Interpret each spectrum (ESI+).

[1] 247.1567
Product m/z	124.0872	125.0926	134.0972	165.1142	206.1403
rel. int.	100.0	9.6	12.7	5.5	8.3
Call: By mass alone: 134.0972 C9H12N+. Tentative formulas, best first: C13H19N4O+ (86% of fragment height). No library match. RT = 7.5 min

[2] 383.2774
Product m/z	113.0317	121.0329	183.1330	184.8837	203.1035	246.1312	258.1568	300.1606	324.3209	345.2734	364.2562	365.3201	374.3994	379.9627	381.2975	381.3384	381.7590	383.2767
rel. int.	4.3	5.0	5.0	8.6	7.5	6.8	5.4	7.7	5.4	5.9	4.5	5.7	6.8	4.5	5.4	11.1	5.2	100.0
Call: Tentative composition C22H39O5+. This scan alone may not settle the call. RT = 7.5 min

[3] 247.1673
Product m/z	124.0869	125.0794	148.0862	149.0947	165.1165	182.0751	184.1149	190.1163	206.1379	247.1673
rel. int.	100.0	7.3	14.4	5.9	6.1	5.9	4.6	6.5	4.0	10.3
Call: Tentative composition C12H19N6+. RT = 7.7 min

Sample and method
Organism listed for the study: Homo sapiens
Instrument: maXis
Study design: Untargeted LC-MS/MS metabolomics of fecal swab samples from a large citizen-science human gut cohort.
Title: AmericanGut3K dataset
